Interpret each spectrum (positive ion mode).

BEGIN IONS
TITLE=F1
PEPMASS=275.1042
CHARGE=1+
157.0414 100 C9H10K+
197.0726 28 C12H14K+
183.1014 21 C10H15O3+
183.0571 17 C11H12K+
123.0805 16
127.0754 15 C7H11O2+
155.0621 14
109.0650 14 C7H9O+
119.0856 11 C9H11+
161.0959 9 C11H13O+
129.0465 7
225.0674 7 C13H14KO+
95.0495 5 C6H7O+
229.0988 4 C13H18KO+
179.0621 4
137.0960 4
93.0703 3
141.0909 3
END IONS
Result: Ion C14H20KO3+, likely [M+K]+ of C14H20O3; structure open. Another ion of the same compound would help confirm this. Confidence 0.71. Retention time: 9.5 min.

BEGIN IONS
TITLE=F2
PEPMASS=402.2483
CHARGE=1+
123.1169 100
109.1014 91 C8H13+
97.0652 84 C6H9O+
99.0444 83 C5H7O2+
95.0859 77 C7H11+
123.0806 75
121.1013 62
107.0858 58 C8H11+
113.0599 58 C6H9O2+
83.0861 52 C6H11+
81.0704 51 C6H9+
111.0807 50 C7H11O+
109.0650 46 C7H9O+
135.1168 36
137.0960 35
101.0601 31 C5H9O2+
93.0703 30 C7H9+
139.0753 30 C8H11O2+
END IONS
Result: Best ion formula, uncertain: C20H36NO7+. This scan alone may not settle the call. Confidence 0.79. Retention time: 9.6 min.

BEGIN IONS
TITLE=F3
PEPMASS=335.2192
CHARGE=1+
335.2189 100 C18H32NaO4+ (precursor)
317.2090 34 C18H30NaO3+
247.2030 32 C15H28NaO+
109.1014 14 C8H13+
123.0805 13
95.0859 11 C7H11+
121.1013 10
107.0858 10 C8H11+
273.2185 9 C17H30NaO+
81.0704 7 C6H9+
137.0960 6
119.0856 6 C9H11+
123.1169 6
113.0600 6 C6H9O2+
109.0650 6 C7H9O+
133.1012 6
111.0807 6 C7H11O+
135.1168 6
END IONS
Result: Ion C18H32NaO4+, likely [M+Na]+ of C18H32O4; structure open. Confidence 0.79. Retention time: 9.6 min.

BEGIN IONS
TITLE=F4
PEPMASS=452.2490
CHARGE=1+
99.0444 100 C5H7O2+
97.0652 96 C6H9O+
113.0600 55 C6H9O2+
123.0806 52
95.0859 45 C7H11+
111.0807 37 C7H11O+
85.0653 36 C5H9O+
109.1015 34 C8H13+
109.0650 29 C7H9O+
107.0858 29 C8H11+
95.0496 28 C6H7O+
101.0601 27 C5H9O2+
168.0784 26 C9H12O3+•
141.0909 26 C8H13O2+
121.1013 25
93.0703 25 C7H9+
81.0704 25 C6H9+
79.0548 23 C6H7+
END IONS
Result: Ion C20H38NO10+, likely [M+NH4]+ of C20H34O10; structure open. Confidence 0.73. Retention time: 9.7 min.

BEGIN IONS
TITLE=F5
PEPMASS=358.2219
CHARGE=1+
99.0443 100 C5H7O2+
97.0651 73 C6H9O+
123.0804 58
291.1947 51
111.0806 48 C7H11O+
95.0858 42 C7H11+
121.1012 35
101.0599 34 C5H9O2+
263.2000 34 C17H27O2+
109.1013 30 C8H13+
245.1896 28 C17H25O+
127.0753 27 C7H11O2+
135.1167 26
93.0702 25 C7H9+
107.0857 25 C8H11+
105.0701 23 C8H9+
145.1009 22 C11H13+
207.1012 22
END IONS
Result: Ion C18H32NO6+, likely [M+NH4]+ of C18H28O6; structure open. This scan alone may not settle the call. Confidence 0.92. Retention time: 9.7 min.

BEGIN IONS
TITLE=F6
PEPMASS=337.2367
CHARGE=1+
319.2248 100
109.1014 65 C8H13+
123.0805 60
149.1323 46 C11H17+
337.2353 46 C20H33O4+ (precursor)
95.0859 44 C7H11+
121.1012 38
107.0858 37 C8H11+
135.1168 26
123.1168 26
119.0856 25 C9H11+
133.1011 23
81.0704 22 C6H9+
137.0960 21
291.2305 20
109.0650 19 C7H9O+
301.2157 18 C20H29O2+
93.0702 18 C7H9+
END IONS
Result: Ion formula C20H33O4+; adduct and structure open. Confidence 1.00. Retention time: 9.8 min.

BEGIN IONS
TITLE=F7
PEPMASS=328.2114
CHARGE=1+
275.2001 100
293.2104 95
311.2210 77
93.0703 75 C7H9+
109.1013 54 C8H13+
99.0444 54 C5H7O2+
265.2157 49
95.0859 45 C7H11+
121.1012 43
247.2053 43
123.0805 38
107.0857 37 C8H11+
123.1168 33
97.0651 33 C6H9O+
149.1323 30 C11H17+
133.1011 29
137.0960 28
135.1167 28
END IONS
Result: Best ion formula, uncertain: C17H30NO5+. Confidence 0.83. Retention time: 9.8 min.

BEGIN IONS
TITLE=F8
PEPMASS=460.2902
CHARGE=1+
97.0652 100 C6H9O+
99.0444 76 C5H7O2+
113.0600 72 C6H9O2+
123.0806 57
109.1014 51 C8H13+
95.0860 50 C7H11+
121.1013 33
111.0807 32 C7H11O+
107.0858 27 C8H11+
101.0601 26 C5H9O2+
137.0961 25
123.1169 25
109.0651 25 C7H9O+
81.0704 24 C6H9+
115.0755 22 C6H11O2+
93.0703 19 C7H9+
83.0861 17 C6H11+
125.0962 16
END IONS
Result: Ion C23H42NO8+, likely [M+NH4]+ of C23H38O8; structure open. Confidence 0.79. Retention time: 9.9 min.

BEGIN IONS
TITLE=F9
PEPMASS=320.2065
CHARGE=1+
97.0652 100 C6H9O+
95.0859 95 C7H11+
109.1015 78 C8H13+
111.1171 70 C8H15+
139.1117 69 C9H15O+
171.1377 69 C10H19O2+
121.1013 62
85.0653 61 C5H9O+
81.0704 60 C6H9+
153.1273 54 C10H17O+
107.0858 53 C8H11+
101.0601 51 C5H9O2+
141.0910 47 C8H13O2+
123.0806 45
133.1011 45
115.0756 43 C6H11O2+
99.0445 42 C5H7O2+
135.1169 39
END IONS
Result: Best ion formula, uncertain: C15H30NO6+. Confidence 0.57. Retention time: 9.9 min.

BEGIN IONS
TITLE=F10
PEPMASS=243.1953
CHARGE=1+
135.1168 100
175.1480 64 C13H19+
119.0856 22 C9H11+
133.1012 22
95.0859 14 C7H11+
109.1014 14 C8H13+
105.0702 12 C8H9+
107.0858 12 C8H11+
193.1586 12 C13H21O+
93.0703 8 C7H9+
153.1272 8 C10H17O+
81.0704 8 C6H9+
85.0653 6 C5H9O+
149.1324 6 C11H17+
165.1637 5 C12H21+
229.1796 5 C13H25O3+
123.1169 3
END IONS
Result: Ion C14H27O3+, likely [M+H]+ of C14H26O3; structure open. Confidence 0.88. Retention time: 10.0 min.

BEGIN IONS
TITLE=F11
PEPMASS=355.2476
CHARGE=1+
109.1014 100 C8H13+
149.1324 65 C11H17+
95.0859 46 C7H11+
121.1013 36
123.1169 33
135.1168 30
107.0858 29 C8H11+
277.2159 26 C18H29O2+
81.0704 22 C6H9+
137.0960 19
123.0806 18
83.0860 17 C6H11+
295.2263 15 C18H31O3+
119.0857 13 C9H11+
151.1480 13 C11H19+
319.2623 13
161.1323 13 C12H17+
93.0703 12 C7H9+
END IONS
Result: Ion C20H35O5+, likely [M+H]+ of C20H34O5; structure open. Confidence 0.75. Retention time: 10.2 min.

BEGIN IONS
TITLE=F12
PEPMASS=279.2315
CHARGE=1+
247.1690 100
109.1014 54 C8H13+
279.2311 39 C18H31O2+ (precursor)
95.0859 37 C7H11+
201.1636 35 C15H21+
159.1167 35
145.1011 32 C11H13+
123.1169 28
121.1013 28
137.0960 24
107.0858 24 C8H11+
81.0704 21 C6H9+
135.1168 19
149.1324 17 C11H17+
191.1064 16
219.1741 14 C15H23O+
119.0857 13 C9H11+
93.0703 12 C7H9+
END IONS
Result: Ion formula C18H31O2+; adduct and structure open. Confidence 1.00. Retention time: 10.3 min.

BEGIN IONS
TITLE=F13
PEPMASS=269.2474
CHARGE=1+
109.1015 100 C8H13+
123.1170 72
137.1325 42 C10H17+
95.0860 39 C7H11+
149.1325 26
191.1793 26 C14H23+
83.0861 25 C6H11+
121.1014 25
127.1119 23 C8H15O+
81.0704 23 C6H9+
135.1169 22
163.1481 22
107.0859 20 C8H11+
111.1171 19 C8H15+
97.1016 17 C7H13+
233.2263 16 C17H29+
177.1638 15
151.1481 14 C11H19+
END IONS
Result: Ion C17H33O2+, likely [M+H]+ of C17H32O2; structure open. Confidence 0.83. Retention time: 10.5 min.

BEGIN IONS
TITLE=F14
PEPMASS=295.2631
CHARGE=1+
83.0861 100 C6H11+
97.1016 98 C7H13+
109.1014 97 C8H13+
95.0860 87 C7H11+
111.1171 61 C8H15+
81.0704 51 C6H9+
123.1169 50
137.1324 39 C10H17+
149.1324 35 C11H17+
107.0858 34 C8H11+
121.1013 34
135.1168 26
123.0806 24
151.1480 23 C11H19+
151.1117 22 C10H15O+
163.1480 20 C12H19+
111.0807 19 C7H11O+
147.1168 18 C11H15+
END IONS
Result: Ion C19H35O2+, likely [M+H]+ of C19H34O2; structure open. Confidence 0.74. Retention time: 10.5 min.

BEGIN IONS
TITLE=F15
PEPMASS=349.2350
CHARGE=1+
349.2349 100 C19H34NaO4+ (precursor)
109.1015 19 C8H13+
95.0860 15 C7H11+
123.1170 9
121.1014 8
81.0705 8 C6H9+
107.0859 7 C8H11+
135.1169 5
83.0861 5 C6H11+
137.1325 4 C10H17+
137.0961 4
111.0443 4 C6H7O2+
123.0806 4
331.2632 4
149.1325 4 C11H17+
119.0857 3 C9H11+
133.1012 3
93.0704 3 C7H9+
END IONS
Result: Best ion formula, uncertain: C19H34NaO4+. Another ion of the same compound would help confirm this. Confidence 0.84. Retention time: 10.6 min.

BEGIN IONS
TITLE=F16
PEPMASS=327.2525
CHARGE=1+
277.2161 100 C18H29O2+
109.0997 37
95.0842 34
249.2212 31 C17H29O+
121.0995 22
107.0841 21
81.0688 20
149.1325 20 C11H17+
135.1151 20
123.1151 18
259.2055 18 C18H27O+
327.2516 18 C19H35O4+ (precursor)
165.1274 18 C11H17O+
313.2373 16 C18H33O4+
231.2107 16 C17H27+
241.1950 16 C18H25+
111.0789 16
161.1325 15 C12H17+
END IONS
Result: Ion C19H35O4+, likely [M+H]+ of C19H34O4; structure open. Confidence 0.84. Retention time: 10.7 min.

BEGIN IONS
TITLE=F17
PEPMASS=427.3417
109.1015 100 C8H13+
123.1170 87
95.0860 56 C7H11+
121.1013 32
83.0861 30 C6H11+
81.0704 29 C6H9+
97.1016 27 C7H13+
107.0859 26 C8H11+
151.1481 23 C11H19+
137.1325 22 C10H17+
135.1168 21
111.0443 21 C6H7O2+
111.1171 20 C8H15+
373.3101 19 C25H41O2+
363.3255 19 C24H43O2+
125.0962 18
163.1480 18 C12H19+
149.1325 18 C11H17+
END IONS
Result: Ion C25H47O5+, likely [M+H]+ of C25H46O5; structure open. Confidence 0.87. Retention time: 10.7 min.

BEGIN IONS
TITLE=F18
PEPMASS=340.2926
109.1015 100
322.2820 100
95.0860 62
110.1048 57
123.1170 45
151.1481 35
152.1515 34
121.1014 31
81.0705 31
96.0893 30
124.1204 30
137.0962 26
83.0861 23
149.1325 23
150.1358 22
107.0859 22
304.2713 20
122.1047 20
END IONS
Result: Ion formula C21H39O3+; adduct and structure open. The selected precursor is its M+1 isotope peak. Confidence 0.91. Retention time: 10.8 min.

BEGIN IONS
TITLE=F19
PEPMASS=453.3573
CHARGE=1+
109.1015 100 C8H13+
123.1171 71
95.0860 68 C7H11+
107.0859 51 C8H11+
121.1014 50
123.0807 40
81.0705 38 C6H9+
135.1169 36
417.3388 35
83.0861 32 C6H11+
149.1325 30 C11H17+
137.0961 26
389.3418 26 C26H45O2+
133.1014 25
97.1016 25 C7H13+
137.1326 24 C10H17+
119.0857 23 C9H11+
109.0652 21 C7H9O+
END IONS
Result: Ion C27H49O5+, likely [M+H]+ of C27H48O5; structure open. Confidence 0.83. Retention time: 10.8 min.

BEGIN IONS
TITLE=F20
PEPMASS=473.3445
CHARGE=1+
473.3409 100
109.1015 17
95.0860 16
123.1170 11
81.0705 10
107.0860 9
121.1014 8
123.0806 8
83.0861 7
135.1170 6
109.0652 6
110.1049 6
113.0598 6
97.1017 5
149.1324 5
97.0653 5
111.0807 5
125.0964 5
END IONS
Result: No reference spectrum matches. Ranked ion formulas (unconfirmed): C24H50NaO7+, score 0.14. Small ions: 149.1324 C11H17+, 113.0598 C6H9O2+, 111.0807 C7H11O+, 109.1015 C8H13+, 109.0652 C7H9O+, 107.0860 C8H11+, 97.1017 C7H13+, 97.0653 C6H9O+, 95.0860 C7H11+. Retention time: 10.9 min.

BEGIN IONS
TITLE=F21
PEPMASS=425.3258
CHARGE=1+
109.1015 100 C8H13+
95.0860 81 C7H11+
123.1170 69
121.1014 49
107.0858 44 C8H11+
81.0704 39 C6H9+
135.1169 38
83.0861 36 C6H11+
149.1324 31 C11H17+
137.1325 30 C10H17+
123.0806 30
97.1016 28 C7H13+
375.2902 25 C24H39O3+
347.2946 24 C23H39O2+
137.0960 23
163.1482 23 C12H19+
119.0857 21 C9H11+
93.0704 20 C7H9+
END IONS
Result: Ion C25H45O5+, likely [M+H]+ of C25H44O5; structure open. Class: Prenol lipids. Confidence 0.88. Retention time: 10.9 min.

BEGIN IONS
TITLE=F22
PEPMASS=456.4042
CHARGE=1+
109.1015 100 C8H13+
123.1170 72
95.0860 71 C7H11+
389.3053 57
137.1325 39 C10H17+
151.1481 37 C11H19+
121.1013 35
81.0705 33 C6H9+
149.1325 33 C11H17+
403.3579 30 C27H47O2+
83.0861 28 C6H11+
107.0858 28 C8H11+
407.3169 28
135.1169 26
361.3104 24 C24H41O2+
97.1017 23 C7H13+
393.3744 21
379.3207 21 C24H43O3+
END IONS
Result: Ion C27H54NO4+, likely [M+NH4]+ of C27H50O4; structure open. Confidence 0.89. Retention time: 11.0 min.

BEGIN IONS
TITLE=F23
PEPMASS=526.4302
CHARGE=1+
89.0602 100
133.0860 54
109.1015 47 C8H13+
95.0860 36 C7H11+
123.1171 29
121.1013 24
83.0861 23 C6H11+
107.0858 23 C8H11+
123.0808 21
81.0704 20 C6H9+
137.0961 18
97.1017 17 C7H13+
177.1122 17
135.1165 16
473.4027 15
85.1018 15 C6H13+
149.1325 14 C11H17+
327.2005 13
END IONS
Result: Ion C27H60NO8+, likely [M+NH4]+ of C27H56O8; structure open. Confidence 0.87. Retention time: 11.1 min.
Candidates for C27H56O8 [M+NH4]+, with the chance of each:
CCCCCCCCCCCCCOCCOCCOCCOCCOCCOCCOCCO: 0.31
CC(C)CCCCCCCCCCOCCOCCOCCOCCOCCOCCOCCO: 0.06
not listed: 0.63

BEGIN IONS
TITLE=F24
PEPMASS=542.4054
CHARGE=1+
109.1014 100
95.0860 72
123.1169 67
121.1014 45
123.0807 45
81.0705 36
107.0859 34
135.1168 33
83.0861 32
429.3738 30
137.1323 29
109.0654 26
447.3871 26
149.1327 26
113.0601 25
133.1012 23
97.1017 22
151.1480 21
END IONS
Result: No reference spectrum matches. Ranked ion formulas (unconfirmed): C30H56NO7+, score 0.48. Small ions: 151.1480 C11H19+, 149.1327 C11H17+, 137.1323 C10H17+, 113.0601 C6H9O2+, 109.1014 C8H13+, 107.0859 C8H11+, 97.1017 C7H13+, 95.0860 C7H11+. Retention time: 11.1 min.

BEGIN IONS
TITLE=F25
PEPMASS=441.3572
109.1015 100 C8H13+
123.1170 71
95.0860 65 C7H11+
83.0861 37 C6H11+
81.0705 35 C6H9+
121.1012 33
97.1016 30 C7H13+
137.1324 30 C10H17+
107.0860 28 C8H11+
149.1325 26 C11H17+
151.1481 24 C11H19+
135.1170 23
373.3107 21 C25H41O2+
111.1172 17 C8H15+
163.1478 16 C12H19+
111.0809 16 C7H11O+
125.0961 16
363.3259 16 C24H43O2+
END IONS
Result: Ion C26H49O5+, likely [M+H]+ of C26H48O5; structure open. Confidence 0.79. Retention time: 11.2 min.

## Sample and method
Source given for the study: environmental samples
MS platform: Q Exactive
Preparation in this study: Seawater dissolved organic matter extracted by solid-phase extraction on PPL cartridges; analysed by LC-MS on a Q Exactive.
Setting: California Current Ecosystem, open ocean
Extract: solid-phase extraction, PPL cartridge
Material: seawater dissolved organic matter
Title: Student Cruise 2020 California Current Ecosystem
